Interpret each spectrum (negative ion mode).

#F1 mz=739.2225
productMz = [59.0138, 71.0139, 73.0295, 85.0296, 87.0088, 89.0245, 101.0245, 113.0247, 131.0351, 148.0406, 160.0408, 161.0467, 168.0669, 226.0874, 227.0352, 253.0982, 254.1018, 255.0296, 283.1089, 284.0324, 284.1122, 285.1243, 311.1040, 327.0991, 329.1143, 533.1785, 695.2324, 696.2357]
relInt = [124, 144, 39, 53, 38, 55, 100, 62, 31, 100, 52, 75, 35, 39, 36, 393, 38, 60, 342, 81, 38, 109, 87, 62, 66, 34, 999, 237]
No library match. No formula scored well. Neutral losses: CO2 to 695.2324. Low-mass fragments fit 113.0247 C5H5O3-, 101.0245 C4H5O3-, 89.0245 C3H5O3-, 85.0296 C4H5O2-, 71.0139 C3H3O2-, 59.0138 C2H3O2-. Energy setting: 27.5.

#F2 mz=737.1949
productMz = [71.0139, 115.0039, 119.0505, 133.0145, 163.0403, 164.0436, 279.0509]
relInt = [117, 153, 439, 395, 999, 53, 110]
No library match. No formula scored well. Low-mass fragments fit 115.0039 C4H3O4-, 71.0139 C3H3O2-. Energy setting: 27.5.

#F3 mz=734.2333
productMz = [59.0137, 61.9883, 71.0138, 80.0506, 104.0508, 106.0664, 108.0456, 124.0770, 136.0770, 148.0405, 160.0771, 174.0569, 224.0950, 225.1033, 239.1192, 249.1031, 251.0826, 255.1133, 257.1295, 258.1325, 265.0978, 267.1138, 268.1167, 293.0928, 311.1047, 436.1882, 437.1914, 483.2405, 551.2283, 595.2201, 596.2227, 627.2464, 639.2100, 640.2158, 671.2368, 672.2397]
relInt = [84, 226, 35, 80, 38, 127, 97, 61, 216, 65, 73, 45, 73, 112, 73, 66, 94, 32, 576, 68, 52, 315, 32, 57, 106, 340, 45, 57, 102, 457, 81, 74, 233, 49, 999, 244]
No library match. No formula scored well. Low-mass fragments fit 136.0770 C8H10NO-, 124.0770 C7H10NO-, 108.0456 C6H6NO-, 106.0664 C7H8N-, 80.0506 C5H6N-, 59.0137 C2H3O2-. Energy setting: 27.5.

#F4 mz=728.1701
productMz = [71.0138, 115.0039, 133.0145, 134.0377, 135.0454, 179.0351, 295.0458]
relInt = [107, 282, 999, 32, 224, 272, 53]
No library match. No formula scored well. Low-mass fragments fit 115.0039 C4H3O4-, 71.0138 C3H3O2-. Energy setting: 27.5.

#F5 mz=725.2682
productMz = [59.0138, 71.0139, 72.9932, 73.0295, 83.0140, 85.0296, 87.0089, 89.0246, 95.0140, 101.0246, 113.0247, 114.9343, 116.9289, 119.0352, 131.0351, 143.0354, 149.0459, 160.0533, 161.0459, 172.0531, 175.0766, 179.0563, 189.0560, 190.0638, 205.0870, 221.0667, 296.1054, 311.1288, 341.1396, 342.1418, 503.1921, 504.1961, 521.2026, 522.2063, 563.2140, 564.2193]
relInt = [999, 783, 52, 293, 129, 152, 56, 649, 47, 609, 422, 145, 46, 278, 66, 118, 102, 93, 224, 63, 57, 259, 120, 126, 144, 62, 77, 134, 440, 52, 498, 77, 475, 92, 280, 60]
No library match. Ranked ion formulas (unconfirmed): C34H45O17-, score 0.36. Low-mass fragments fit 113.0247 C5H5O3-, 101.0246 C4H5O3-, 89.0246 C3H5O3-, 87.0089 C3H3O3-, 85.0296 C4H5O2-, 83.0140 C4H3O2-, 73.0295 C3H5O2-, 72.9932 C2HO3-, 71.0139 C3H3O2-, 59.0138 C2H3O2-. Possible markers: 113.0247 (hexuronic acid or hexose fragment), 89.0246 (lactate). Energy setting: 27.5.

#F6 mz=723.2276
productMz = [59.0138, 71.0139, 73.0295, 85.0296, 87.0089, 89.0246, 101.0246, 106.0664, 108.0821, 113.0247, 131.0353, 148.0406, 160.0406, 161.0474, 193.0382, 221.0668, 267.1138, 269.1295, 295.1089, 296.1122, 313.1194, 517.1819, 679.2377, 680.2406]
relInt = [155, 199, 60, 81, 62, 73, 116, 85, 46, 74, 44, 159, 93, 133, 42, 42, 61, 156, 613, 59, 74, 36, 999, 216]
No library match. No formula scored well. Neutral losses: CO2 to 679.2377. Low-mass fragments fit 113.0247 C5H5O3-, 106.0664 C7H8N-, 101.0246 C4H5O3-, 89.0246 C3H5O3-, 87.0089 C3H3O3-, 85.0296 C4H5O2-, 73.0295 C3H5O2-, 71.0139 C3H3O2-, 59.0138 C2H3O2-. Energy setting: 27.5.

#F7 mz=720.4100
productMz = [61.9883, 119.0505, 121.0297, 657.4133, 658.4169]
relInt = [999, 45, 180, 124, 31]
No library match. Ranked ion formulas (unconfirmed): C35H63NO12P-, score 0.74; C34H62N3O11S-, score 0.19. Assuming C35H63NO12P-: peaks explained: 121.0297 C7H5O2-, 119.0505 C8H7O-. Energy setting: 27.5.

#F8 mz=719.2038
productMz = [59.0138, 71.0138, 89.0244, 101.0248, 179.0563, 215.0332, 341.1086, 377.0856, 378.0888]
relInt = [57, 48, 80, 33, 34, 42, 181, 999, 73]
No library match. Ranked ion formulas (unconfirmed): C23H44O23P-, score 0.12. Low-mass fragments fit 89.0244 C3H5O3-, 59.0138 C2H3O2-. Energy setting: 27.5.

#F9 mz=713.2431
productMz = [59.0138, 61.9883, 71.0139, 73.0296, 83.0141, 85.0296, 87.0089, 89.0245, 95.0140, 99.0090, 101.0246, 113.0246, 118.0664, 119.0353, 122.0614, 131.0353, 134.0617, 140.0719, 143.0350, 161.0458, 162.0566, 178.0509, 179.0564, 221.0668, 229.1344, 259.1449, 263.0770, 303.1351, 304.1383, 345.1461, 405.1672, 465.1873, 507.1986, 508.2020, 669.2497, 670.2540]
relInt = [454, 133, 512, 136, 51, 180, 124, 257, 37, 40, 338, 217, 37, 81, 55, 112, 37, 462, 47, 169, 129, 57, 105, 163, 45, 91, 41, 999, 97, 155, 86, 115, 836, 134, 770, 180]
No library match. Ranked ion formulas (unconfirmed): C31H41N2O17-, score 0.17. Low-mass fragments fit 140.0719 C7H10NO2-, 122.0614 C7H8NO-, 113.0246 C5H5O3-, 101.0246 C4H5O3-, 89.0245 C3H5O3-, 87.0089 C3H3O3-, 85.0296 C4H5O2-, 83.0141 C4H3O2-, 73.0296 C3H5O2-, 71.0139 C3H3O2-, 59.0138 C2H3O2-. Possible markers: 113.0246 (hexuronic acid or hexose fragment), 89.0245 (lactate). Energy setting: 27.5.

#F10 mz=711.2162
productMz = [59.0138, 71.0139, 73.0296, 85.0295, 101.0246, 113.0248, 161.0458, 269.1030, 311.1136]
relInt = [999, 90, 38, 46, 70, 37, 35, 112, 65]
ann = ["C2H3O2-", "C3H3O2-", "", "C4H5O2-", "C4H5O3-", "", "", "C13H17O6-", "C15H19O7-"]
C32H39O18-; most likely C31H38O16 as [M+HCOO]-. No structure assigned. Estimated probability 0.74. Energy setting: 27.5.

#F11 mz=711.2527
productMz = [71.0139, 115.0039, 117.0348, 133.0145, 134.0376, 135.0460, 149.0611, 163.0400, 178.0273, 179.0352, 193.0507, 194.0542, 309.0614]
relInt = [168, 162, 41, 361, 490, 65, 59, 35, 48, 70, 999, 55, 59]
ann = ["C3H3O2-", "C4H3O4-", "C8H5O-", "C4H5O5-", "C8H6O2-•", "C8H7O2-", "C9H9O2-", "", "", "C9H7O4-", "C10H9O4-", "", "C14H13O8-"]
Ion formula probably C33H43O17-. Estimated probability 0.55. Energy setting: 27.5.

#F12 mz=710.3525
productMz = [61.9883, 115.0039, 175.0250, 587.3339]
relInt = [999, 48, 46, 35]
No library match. Ranked ion formulas (unconfirmed): C39H52NO11-, score 0.27. Energy setting: 27.5.

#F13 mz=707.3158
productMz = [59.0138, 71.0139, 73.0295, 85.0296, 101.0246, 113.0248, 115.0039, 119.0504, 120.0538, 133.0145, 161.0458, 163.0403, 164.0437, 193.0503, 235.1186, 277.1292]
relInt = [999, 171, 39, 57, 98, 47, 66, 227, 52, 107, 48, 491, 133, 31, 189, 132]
ann = ["C2H3O2-", "C3H3O2-", "", "C4H5O2-", "C4H5O3-", "C5H5O3-", "C4H3O4-", "C8H7O-", "", "C4H5O5-", "C6H9O5-", "C9H7O3-", "", "", "C10H19O6-", "C12H21O7-"]
Ion formula probably C32H51O17-. Estimated probability 0.83. Energy setting: 27.5.

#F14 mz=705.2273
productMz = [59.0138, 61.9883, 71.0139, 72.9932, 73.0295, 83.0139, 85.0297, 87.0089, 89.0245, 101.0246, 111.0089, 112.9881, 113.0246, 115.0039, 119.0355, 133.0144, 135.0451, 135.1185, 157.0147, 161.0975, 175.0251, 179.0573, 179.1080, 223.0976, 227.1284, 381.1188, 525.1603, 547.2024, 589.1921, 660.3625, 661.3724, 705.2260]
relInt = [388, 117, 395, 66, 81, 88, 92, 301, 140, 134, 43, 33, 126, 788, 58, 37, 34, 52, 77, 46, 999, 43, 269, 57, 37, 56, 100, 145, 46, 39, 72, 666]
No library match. Ranked ion formulas (unconfirmed): C30H41O19-, score 0.33. Low-mass fragments fit 135.1185 C10H15-, 115.0039 C4H3O4-, 113.0246 C5H5O3-, 101.0246 C4H5O3-, 89.0245 C3H5O3-, 87.0089 C3H3O3-, 85.0297 C4H5O2-, 83.0139 C4H3O2-, 73.0295 C3H5O2-, 72.9932 C2HO3-, 71.0139 C3H3O2-, 59.0138 C2H3O2-. Energy setting: 27.5.

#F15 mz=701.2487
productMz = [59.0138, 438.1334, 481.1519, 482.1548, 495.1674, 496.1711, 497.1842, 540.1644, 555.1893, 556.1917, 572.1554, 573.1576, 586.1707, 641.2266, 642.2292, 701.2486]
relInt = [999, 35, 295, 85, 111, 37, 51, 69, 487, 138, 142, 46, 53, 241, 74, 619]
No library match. Ranked ion formulas (unconfirmed): C33H38FN4O12-, score 0.81. Top candidate: [M-H]- of C33H39FN4O12. Assuming C33H38FN4O12-: main product ions: 641.2266 C31H34FN4O10-, 59.0138 C2H3O2-. Energy setting: 27.5.

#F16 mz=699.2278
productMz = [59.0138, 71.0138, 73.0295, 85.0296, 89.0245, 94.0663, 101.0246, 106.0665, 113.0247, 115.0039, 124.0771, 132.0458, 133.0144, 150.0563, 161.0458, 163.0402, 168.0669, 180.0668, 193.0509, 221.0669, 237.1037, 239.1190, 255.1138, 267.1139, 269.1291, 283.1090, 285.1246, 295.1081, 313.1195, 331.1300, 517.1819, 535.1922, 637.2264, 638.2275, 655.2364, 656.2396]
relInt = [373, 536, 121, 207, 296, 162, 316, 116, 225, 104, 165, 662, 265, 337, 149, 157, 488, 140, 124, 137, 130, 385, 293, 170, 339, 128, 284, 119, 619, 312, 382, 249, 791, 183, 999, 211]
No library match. No formula scored well. Low-mass fragments fit 168.0669 C8H10NO3-, 124.0771 C7H10NO-, 115.0039 C4H3O4-, 113.0247 C5H5O3-, 106.0665 C7H8N-, 101.0246 C4H5O3-, 94.0663 C6H8N-, 89.0245 C3H5O3-, 85.0296 C4H5O2-, 73.0295 C3H5O2-, 71.0138 C3H3O2-, 59.0138 C2H3O2-. Possible markers: 113.0247 (hexuronic acid or hexose fragment), 89.0245 (lactate). Energy setting: 27.5.

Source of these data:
Source given for the study: Carica papaya
Acquired on: Q Exactive
Title: Reference metabolome of Carica papaya, several tissues, redundant spectra removed
